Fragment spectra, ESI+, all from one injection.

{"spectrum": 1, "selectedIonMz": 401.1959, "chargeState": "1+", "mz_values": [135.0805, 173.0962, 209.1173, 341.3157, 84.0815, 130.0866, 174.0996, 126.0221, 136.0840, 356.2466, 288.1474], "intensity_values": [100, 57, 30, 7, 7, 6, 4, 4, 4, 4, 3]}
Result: Likely formula C23H28O6 ([M+H]+, ion C23H29O6+). Confidence 0.78. Retention 12.1 min. CE 30.
Peaks:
135.0805: C9H11O+
173.0962: C12H13O+
209.1173: C12H17O3+

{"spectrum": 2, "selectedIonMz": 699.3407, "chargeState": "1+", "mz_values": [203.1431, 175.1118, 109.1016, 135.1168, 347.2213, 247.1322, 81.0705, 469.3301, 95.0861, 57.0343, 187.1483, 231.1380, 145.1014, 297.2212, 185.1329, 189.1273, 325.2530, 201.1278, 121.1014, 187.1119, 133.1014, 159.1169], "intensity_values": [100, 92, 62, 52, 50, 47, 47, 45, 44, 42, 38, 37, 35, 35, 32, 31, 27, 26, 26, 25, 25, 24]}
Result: Small ions: 159.1169 C12H15+, 145.1014 C11H13+, 135.1168 C10H15+, 133.1014 C10H13+, 121.1014 C9H13+, 109.1016 C8H13+, 95.0861 C7H11+, 81.0705 C6H9+. Formula candidates: C25H56N4O16P+, score 0.28. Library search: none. Retention 12.3 min. CE 30.

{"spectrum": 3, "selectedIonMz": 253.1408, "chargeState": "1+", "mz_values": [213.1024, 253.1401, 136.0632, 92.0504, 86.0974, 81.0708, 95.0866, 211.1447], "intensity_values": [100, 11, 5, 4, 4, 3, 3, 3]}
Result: Ion formula probably C12H22NaO4+. This spectrum alone may not be enough to confirm it. Much of the strong signal is not assigned to this ion. Retention 12.0 min. CE 30.

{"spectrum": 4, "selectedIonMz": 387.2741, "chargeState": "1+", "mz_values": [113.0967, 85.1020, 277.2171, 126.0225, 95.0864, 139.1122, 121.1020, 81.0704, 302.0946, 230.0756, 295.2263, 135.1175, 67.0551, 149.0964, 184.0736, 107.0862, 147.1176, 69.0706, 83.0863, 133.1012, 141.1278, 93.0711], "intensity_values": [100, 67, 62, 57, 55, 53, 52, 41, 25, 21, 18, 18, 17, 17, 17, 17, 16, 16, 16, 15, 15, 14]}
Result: Likely formula C21H38O6 ([M+H]+, ion C21H39O6+). Confidence 0.71. Retention 12.0 min. CE 30.
Peaks:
67.0551: C5H7+
69.0706: C5H9+
81.0704: C6H9+
83.0863: C6H11+
85.1020: C6H13+
93.0711: C7H9+
95.0864: C7H11+
107.0862: C8H11+
113.0967: C7H13O+
121.1020: C9H13+
133.1012: C10H13+
135.1175: C10H15+
139.1122: C9H15O+
141.1278: C9H17O+
147.1176: C11H15+
149.0964: C10H13O+
184.0736: C9H12O4+•
277.2171: C18H29O2+

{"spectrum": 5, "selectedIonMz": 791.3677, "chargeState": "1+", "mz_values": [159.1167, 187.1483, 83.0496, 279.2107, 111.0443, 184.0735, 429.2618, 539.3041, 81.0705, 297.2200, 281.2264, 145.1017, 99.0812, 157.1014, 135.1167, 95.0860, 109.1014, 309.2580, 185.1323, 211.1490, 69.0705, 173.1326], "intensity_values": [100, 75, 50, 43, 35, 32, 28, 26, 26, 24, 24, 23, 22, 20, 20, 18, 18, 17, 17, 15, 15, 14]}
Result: Small ions: 173.1326 C13H17+, 159.1167 C12H15+, 157.1014 C12H13+, 145.1017 C11H13+, 135.1167 C10H15+, 111.0443 C6H7O2+, 109.1014 C8H13+, 99.0812 C6H11O+, 95.0860 C7H11+, 83.0496 C5H7O+, 81.0705 C6H9+, 69.0705 C5H9+. No formula scored well. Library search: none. Retention 12.0 min. CE 30.

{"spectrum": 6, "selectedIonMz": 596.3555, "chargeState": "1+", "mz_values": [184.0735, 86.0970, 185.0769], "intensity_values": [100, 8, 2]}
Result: Likely the lipid PC 20:1;O2 (C28H54NO10P, [M+H]+). Confidence 0.77. Retention 12.0 min. CE 30.
Peaks:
86.0970: C5H12N+
184.0735: C5H15NO4P+

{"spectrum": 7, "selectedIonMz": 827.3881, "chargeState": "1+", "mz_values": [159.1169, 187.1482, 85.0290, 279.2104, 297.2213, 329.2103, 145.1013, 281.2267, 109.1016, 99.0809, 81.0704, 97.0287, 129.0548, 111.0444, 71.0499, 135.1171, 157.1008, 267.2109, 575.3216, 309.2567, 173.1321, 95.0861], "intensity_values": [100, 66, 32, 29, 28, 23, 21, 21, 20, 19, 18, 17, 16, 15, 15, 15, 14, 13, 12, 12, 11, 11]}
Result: Small ions: 159.1169 C12H15+, 145.1013 C11H13+, 135.1171 C10H15+, 129.0548 C6H9O3+, 111.0444 C6H7O2+, 109.1016 C8H13+, 99.0809 C6H11O+, 97.0287 C5H5O2+, 95.0861 C7H11+, 85.0290 C4H5O2+, 81.0704 C6H9+, 71.0499 C4H7O+. No formula scored well. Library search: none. Retention 11.9 min. CE 30.

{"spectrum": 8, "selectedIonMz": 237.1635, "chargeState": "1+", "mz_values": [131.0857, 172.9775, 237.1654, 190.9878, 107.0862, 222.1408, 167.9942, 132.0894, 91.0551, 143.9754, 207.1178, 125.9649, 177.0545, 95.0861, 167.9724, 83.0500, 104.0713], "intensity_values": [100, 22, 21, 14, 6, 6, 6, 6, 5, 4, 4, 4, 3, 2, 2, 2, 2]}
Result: Ion formula probably C18H21+. This spectrum alone may not be enough to confirm it. Confidence 0.79. Retention 12.1 min. CE 30.
Peaks:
91.0551: C7H7+
107.0862: C8H11+
131.0857: C10H11+
237.1654: C18H21+ precursor

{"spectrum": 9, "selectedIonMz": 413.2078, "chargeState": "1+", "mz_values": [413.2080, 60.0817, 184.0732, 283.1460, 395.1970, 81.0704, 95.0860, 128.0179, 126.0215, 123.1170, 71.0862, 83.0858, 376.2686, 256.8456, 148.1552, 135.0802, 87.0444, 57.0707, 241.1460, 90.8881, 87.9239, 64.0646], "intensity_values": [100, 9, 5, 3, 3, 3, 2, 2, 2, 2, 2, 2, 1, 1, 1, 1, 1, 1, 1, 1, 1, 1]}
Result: Small ions: 123.1170 C9H15+, 95.0860 C7H11+, 87.0444 C4H7O2+, 83.0858 C6H11+, 81.0704 C6H9+, 71.0862 C5H11+. No formula scored well. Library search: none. Retention 12.2 min. CE 30.

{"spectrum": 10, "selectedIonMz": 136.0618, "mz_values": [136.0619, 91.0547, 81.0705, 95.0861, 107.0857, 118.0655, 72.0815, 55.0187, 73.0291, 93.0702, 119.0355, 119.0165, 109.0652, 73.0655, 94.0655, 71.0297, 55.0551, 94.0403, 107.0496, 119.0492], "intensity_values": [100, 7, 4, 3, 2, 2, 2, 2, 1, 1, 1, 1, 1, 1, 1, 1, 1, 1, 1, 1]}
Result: Ion formula probably C5H6N5+. Retention 12.0 min. CE 30.

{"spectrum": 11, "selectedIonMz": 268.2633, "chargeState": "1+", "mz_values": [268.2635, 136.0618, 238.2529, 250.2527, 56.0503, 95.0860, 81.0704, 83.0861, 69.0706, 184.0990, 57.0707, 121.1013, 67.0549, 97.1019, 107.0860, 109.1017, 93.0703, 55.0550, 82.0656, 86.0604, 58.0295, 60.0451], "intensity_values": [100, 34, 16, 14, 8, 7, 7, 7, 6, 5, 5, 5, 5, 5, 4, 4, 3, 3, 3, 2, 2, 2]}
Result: The ion is C17H34NO+. Confidence 1.00. Retention 12.3 min. CE 30.
Peaks:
55.0550: C4H7+
56.0503: C3H6N+
57.0707: C4H9+
58.0295: C2H4NO+
60.0451: C2H6NO+
67.0549: C5H7+
69.0706: C5H9+
81.0704: C6H9+
82.0656: C5H8N+
83.0861: C6H11+
86.0604: C4H8NO+
93.0703: C7H9+
95.0860: C7H11+
97.1019: C7H13+
107.0860: C8H11+
109.1017: C8H13+
121.1013: C9H13+
238.2529: C16H32N+
250.2527: C17H32N+
268.2635: C17H34NO+ precursor

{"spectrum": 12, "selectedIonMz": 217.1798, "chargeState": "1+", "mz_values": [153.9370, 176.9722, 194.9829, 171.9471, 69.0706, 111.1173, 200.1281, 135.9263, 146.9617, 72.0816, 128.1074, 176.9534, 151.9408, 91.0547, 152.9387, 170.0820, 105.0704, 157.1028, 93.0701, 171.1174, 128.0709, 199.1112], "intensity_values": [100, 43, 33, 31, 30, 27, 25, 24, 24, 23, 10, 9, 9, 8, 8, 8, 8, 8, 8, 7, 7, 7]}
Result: Likely formula C12H24O3 ([M+H]+, ion C12H25O3+). Much of the strong signal is not assigned to this ion. Retention 12.1 min. CE 30.

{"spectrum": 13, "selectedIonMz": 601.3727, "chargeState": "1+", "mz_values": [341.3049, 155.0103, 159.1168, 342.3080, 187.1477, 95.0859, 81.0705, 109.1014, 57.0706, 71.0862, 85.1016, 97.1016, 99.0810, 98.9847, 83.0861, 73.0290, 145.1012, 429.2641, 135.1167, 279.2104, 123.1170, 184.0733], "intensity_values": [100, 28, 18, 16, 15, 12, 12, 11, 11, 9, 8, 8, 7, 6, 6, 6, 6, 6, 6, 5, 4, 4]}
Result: Small ions: 159.1168 C12H15+, 145.1012 C11H13+, 135.1167 C10H15+, 109.1014 C8H13+, 99.0810 C6H11O+, 97.1016 C7H13+, 95.0859 C7H11+, 85.1016 C6H13+, 83.0861 C6H11+, 81.0705 C6H9+, 73.0290 C3H5O2+, 71.0862 C5H11+. Formula candidates: C33H54NaO8+, score 0.10. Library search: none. Retention 12.0 min. CE 30.

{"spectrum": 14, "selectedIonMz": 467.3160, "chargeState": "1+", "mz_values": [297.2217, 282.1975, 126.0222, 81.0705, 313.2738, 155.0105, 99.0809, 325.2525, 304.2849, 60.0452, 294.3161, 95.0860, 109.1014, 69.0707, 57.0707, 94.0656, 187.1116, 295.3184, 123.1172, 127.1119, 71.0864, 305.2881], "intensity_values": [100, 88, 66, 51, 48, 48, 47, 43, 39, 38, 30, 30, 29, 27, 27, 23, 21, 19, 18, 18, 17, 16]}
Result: Small ions: 127.1119 C8H15O+, 123.1172 C9H15+, 109.1014 C8H13+, 99.0809 C6H11O+, 95.0860 C7H11+, 94.0656 C6H8N+, 81.0705 C6H9+. No formula scored well. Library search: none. Retention 12.1 min. CE 30.

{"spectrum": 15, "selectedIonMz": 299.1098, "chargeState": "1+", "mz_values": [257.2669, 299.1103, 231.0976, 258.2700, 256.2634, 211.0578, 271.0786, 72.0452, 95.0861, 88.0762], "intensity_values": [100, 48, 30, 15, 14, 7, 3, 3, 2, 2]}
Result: The ion is C12H20NaO7+. Much of the strong signal is not assigned to this ion. Retention 12.0 min. CE 30.

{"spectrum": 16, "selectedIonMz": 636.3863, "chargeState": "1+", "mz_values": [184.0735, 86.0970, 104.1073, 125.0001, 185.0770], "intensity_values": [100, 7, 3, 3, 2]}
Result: Ion formula probably C31H59NO10P+. Retention 12.1 min. CE 30.
Peaks:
86.0970: C5H12N+
184.0735: C5H15NO4P+

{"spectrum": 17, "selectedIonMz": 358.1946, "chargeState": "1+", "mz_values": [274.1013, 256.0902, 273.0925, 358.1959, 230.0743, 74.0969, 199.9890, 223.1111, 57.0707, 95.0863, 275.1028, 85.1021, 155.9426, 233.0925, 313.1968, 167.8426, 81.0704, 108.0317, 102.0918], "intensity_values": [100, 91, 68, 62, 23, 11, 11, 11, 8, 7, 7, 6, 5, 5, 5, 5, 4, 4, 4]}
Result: Small ions: 95.0863 C7H11+, 74.0969 C4H12N+. No formula scored well. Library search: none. Retention 12.1 min. CE 30.

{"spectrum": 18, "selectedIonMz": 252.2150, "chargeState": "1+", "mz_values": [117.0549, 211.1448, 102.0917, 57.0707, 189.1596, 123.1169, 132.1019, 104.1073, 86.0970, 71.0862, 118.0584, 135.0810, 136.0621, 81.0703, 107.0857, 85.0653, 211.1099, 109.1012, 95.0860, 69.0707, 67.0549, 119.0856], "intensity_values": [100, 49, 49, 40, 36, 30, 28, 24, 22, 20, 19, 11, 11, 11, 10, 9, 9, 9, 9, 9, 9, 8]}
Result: No formula scored well. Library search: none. Retention 12.1 min. CE 30.

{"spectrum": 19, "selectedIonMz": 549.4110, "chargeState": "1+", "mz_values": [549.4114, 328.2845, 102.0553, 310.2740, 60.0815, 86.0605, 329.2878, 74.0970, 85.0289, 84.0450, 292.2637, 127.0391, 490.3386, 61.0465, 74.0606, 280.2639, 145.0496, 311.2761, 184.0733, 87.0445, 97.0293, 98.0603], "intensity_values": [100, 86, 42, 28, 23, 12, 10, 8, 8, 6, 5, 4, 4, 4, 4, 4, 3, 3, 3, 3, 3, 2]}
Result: Small ions: 127.0391 C6H7O3+, 102.0553 C4H8NO2+, 86.0605 C4H8NO+, 85.0289 C4H5O2+, 84.0450 C4H6NO+, 74.0970 C4H12N+. Formula candidates: C28H57N2O8+, score 0.37. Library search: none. Retention 12.2 min. CE 30.

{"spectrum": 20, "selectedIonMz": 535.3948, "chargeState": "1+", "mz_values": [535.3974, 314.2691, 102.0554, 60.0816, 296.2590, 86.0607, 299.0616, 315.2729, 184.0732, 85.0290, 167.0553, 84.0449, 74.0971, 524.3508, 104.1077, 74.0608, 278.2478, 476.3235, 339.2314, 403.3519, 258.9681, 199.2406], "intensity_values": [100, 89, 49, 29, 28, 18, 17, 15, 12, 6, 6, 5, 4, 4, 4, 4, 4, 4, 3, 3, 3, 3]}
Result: Small ions: 102.0554 C4H8NO2+, 86.0607 C4H8NO+, 85.0290 C4H5O2+, 84.0449 C4H6NO+, 74.0971 C4H12N+. No formula scored well. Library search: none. Retention 12.0 min. CE 30.

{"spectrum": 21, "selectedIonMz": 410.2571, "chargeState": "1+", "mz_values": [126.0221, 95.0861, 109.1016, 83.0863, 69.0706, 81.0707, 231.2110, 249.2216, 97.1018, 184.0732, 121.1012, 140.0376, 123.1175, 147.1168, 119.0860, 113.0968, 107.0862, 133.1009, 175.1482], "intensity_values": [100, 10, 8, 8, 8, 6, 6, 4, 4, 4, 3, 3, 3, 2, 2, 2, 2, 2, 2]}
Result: Formula candidates: C19H40NO6S+, score 0.76. Under C19H40NO6S+: main product ions: 231.2110 C17H27+, 109.1016 C8H13+, 95.0861 C7H11+, 83.0863 C6H11+, 81.0707 C6H9+, 69.0706 C5H9+. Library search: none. Retention 12.1 min. CE 30.

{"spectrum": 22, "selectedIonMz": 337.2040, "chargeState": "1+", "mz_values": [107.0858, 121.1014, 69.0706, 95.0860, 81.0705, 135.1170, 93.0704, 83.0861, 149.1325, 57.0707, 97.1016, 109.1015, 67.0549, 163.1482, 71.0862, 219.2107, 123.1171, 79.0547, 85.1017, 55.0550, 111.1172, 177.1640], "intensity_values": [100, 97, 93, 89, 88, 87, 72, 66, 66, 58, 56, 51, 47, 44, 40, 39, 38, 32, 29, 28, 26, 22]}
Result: Small ions: 163.1482 C12H19+, 149.1325 C11H17+, 135.1170 C10H15+, 123.1171 C9H15+, 121.1014 C9H13+, 111.1172 C8H15+, 109.1015 C8H13+, 107.0858 C8H11+, 97.1016 C7H13+, 95.0860 C7H11+, 93.0704 C7H9+, 85.1017 C6H13+, 83.0861 C6H11+, 81.0705 C6H9+, 79.0547 C6H7+, 71.0862 C5H11+, 69.0706 C5H9+, 67.0549 C5H7+. Formula candidates: C16H33O5S+, score 0.16. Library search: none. Retention 12.2 min. CE 30.

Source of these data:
Species: Mus musculus
Instrument: Thermo Q Exactive Orbitrap
Sample metadata: material: kidney; method: positive mode; time: day 21 after surgery; treatment: sham surgery; strain: C57BL/6
Dataset: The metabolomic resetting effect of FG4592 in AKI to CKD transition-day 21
